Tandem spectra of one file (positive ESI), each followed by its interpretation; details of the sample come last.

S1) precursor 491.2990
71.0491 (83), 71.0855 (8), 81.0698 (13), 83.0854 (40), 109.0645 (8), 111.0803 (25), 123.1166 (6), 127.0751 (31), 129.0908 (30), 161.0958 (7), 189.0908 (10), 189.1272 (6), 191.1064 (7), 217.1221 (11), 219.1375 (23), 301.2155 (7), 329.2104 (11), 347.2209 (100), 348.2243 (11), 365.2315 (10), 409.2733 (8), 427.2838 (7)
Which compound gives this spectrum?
Best ion formula, uncertain: C28H43O7+. Confidence 0.81. Retention time: 4.9 min.
Assigned peaks: 71.0491 = C4H7O+; 71.0855 = C5H11+; 81.0698 = C6H9+; 83.0854 = C6H11+; 109.0645 = C7H9O+; 111.0803 = C7H11O+; 123.1166 = C9H15+; 127.0751 = C7H11O2+; 129.0908 = C7H13O2+; 161.0958 = C11H13O+; 189.0908 = C12H13O2+; 189.1272 = C13H17O+; 191.1064 = C12H15O2+; 217.1221 = C14H17O2+; 219.1375 = C14H19O2+; 301.2155 = C20H29O2+; 329.2104 = C21H29O3+; 347.2209 = C21H31O4+; 365.2315 = C21H33O5+; 409.2733 = C27H37O3+ (CH6O4 lost); 427.2838 = C27H39O4+ (CH2O2 + H2O lost)

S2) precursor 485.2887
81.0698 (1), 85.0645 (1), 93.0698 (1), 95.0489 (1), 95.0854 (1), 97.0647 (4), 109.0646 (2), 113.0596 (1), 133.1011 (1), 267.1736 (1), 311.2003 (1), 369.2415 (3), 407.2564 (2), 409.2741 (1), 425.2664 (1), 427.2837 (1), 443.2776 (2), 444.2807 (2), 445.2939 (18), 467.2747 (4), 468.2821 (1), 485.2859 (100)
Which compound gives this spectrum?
Best ion formula, uncertain: C27H42NaO6+. Confidence 0.81. Retention time: 4.9 min.
Assigned peaks: 81.0698 = C6H9+; 85.0645 = C5H9O+; 93.0698 = C7H9+; 95.0489 = C6H7O+; 95.0854 = C7H11+; 97.0647 = C6H9O+; 109.0646 = C7H9O+; 113.0596 = C6H9O2+; 133.1011 = C10H13+; 267.1736 = C19H23O+; 311.2003 = C21H27O2+; 369.2415 = C24H33O3+; 409.2741 = C27H37O3+ (H5NaO3 lost); 425.2664 = C25H38NaO4+ (C2H4O2 lost); 427.2837 = C27H39O4+ (H3NaO2 lost); 445.2939 = C27H41O5+ (HNaO lost); 467.2747 = C27H40NaO5+ (H2O lost); 485.2859 = C27H42NaO6+ precursor

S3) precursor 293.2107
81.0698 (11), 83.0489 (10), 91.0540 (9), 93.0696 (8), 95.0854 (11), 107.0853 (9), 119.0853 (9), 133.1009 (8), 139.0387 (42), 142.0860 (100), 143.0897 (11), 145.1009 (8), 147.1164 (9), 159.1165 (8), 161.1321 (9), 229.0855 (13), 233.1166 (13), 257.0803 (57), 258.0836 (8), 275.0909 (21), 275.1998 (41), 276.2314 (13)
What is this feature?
Ion formula C18H29O3+; adduct and structure open. Much of the strong signal is not assigned to this ion. Retention time: 5.0 min.

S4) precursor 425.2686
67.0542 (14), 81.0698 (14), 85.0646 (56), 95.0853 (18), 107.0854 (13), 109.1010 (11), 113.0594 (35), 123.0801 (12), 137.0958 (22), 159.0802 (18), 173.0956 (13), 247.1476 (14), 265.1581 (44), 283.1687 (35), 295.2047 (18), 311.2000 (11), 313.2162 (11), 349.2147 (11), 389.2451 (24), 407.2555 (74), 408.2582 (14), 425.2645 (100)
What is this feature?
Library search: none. No formula scored well. Fragments with one fitting formula: 137.0958 C9H13O+, 123.0801 C8H11O+, 113.0594 C6H9O2+, 109.1010 C8H13+, 107.0854 C8H11+, 95.0853 C7H11+, 85.0646 C5H9O+, 81.0698 C6H9+, 67.0542 C5H7+. Retention time: 5.0 min.

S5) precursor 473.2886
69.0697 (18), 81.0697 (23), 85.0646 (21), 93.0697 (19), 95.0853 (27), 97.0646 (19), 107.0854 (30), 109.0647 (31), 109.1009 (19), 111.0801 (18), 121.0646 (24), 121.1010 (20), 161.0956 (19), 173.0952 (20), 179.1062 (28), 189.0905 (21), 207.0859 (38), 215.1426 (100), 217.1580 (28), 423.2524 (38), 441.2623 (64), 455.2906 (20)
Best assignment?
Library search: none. No formula scored well. Mass differences fit CH4O to 441.2623. Fragments with one fitting formula: 121.0646 C8H9O+, 111.0801 C7H11O+, 109.1009 C8H13+, 109.0647 C7H9O+, 107.0854 C8H11+, 97.0646 C6H9O+, 95.0853 C7H11+, 93.0697 C7H9+, 85.0646 C5H9O+, 81.0697 C6H9+, 69.0697 C5H9+. Retention time: 5.1 min.

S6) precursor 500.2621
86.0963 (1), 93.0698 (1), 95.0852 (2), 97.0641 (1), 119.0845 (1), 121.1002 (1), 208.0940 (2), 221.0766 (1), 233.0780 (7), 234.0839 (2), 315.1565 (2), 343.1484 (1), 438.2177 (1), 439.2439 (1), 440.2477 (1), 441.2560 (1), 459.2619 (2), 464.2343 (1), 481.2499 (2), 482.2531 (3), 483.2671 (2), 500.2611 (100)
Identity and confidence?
Best ion formula, uncertain: C26H39NNaO7+. A better scan would help confirm this. Confidence 0.78. Retention time: 5.1 min.
Assigned peaks: 86.0963 = C5H12N+; 93.0698 = C7H9+; 95.0852 = C7H11+; 97.0641 = C6H9O+; 119.0845 = C9H11+; 208.0940 = C9H15NNaO3+; 233.0780 = C11H14NaO4+; 315.1565 = C17H24NaO4+; 439.2439 = C25H36NaO5+ (CH3NO2 lost); 459.2619 = C26H37NO6+•; 500.2611 = C26H39NNaO7+ precursor

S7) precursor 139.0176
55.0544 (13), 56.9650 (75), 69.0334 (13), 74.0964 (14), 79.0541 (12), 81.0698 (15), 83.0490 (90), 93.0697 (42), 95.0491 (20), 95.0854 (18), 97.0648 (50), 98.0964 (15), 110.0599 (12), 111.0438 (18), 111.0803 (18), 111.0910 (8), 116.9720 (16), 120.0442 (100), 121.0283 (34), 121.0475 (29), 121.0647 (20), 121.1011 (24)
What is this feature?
Probably not a sample metabolite as such: calcium adduct ion, CaC4H7N2O+. A better scan would help confirm this. Confidence 0.77. Retention time: 5.1 min.

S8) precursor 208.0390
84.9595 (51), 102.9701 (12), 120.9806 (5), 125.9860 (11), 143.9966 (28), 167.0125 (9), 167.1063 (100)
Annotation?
Probably not a sample metabolite as such: calcium adduct ion, CaC7H10N3O2+. Confidence 0.53. Retention time: 5.3 min.

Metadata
Sample origin: Alternaria
Instrument: Q Exactive
Method: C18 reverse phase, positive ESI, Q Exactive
Extract: ethyl acetate
Time: 3 weeks
Material: fungal culture extract
Title: Chemical and Genetic Fungal Diversity
